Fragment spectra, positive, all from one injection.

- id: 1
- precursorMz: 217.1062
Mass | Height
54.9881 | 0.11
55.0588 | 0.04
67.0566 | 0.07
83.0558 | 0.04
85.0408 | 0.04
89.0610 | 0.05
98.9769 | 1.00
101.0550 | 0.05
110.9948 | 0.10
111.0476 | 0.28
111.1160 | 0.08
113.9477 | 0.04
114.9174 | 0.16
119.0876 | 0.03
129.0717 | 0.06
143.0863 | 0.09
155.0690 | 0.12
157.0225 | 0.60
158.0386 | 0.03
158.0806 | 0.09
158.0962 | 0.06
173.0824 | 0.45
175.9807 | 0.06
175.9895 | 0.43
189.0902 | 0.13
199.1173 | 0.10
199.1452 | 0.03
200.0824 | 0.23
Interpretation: Best ion formula, uncertain: C10H17O5+. The call may need more than this one scan. Some main peaks are unassigned, so the spectrum may be mixed. Observed at 354 s.

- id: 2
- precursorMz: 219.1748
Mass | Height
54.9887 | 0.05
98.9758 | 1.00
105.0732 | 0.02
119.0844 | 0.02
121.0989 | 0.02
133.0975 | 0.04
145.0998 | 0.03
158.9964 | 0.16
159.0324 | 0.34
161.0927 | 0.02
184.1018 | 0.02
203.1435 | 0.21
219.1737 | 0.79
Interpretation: Best ion formula, uncertain: C15H23O+. The call may need more than this one scan. Some main peaks are unassigned, so the spectrum may be mixed. Observed at 365 s.

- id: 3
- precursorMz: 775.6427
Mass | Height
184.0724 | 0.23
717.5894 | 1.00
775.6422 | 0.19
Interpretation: Best ion formula, uncertain: C42H88N4O6P+. Another ion of the same compound would help confirm this. Confidence 0.51. Observed at 372 s.
Annotated peaks: 717.5894 C40H82N2O6P+; 775.6422 C42H88N4O6P+ precursor

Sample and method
Organism listed for the study: Homo sapiens
Study: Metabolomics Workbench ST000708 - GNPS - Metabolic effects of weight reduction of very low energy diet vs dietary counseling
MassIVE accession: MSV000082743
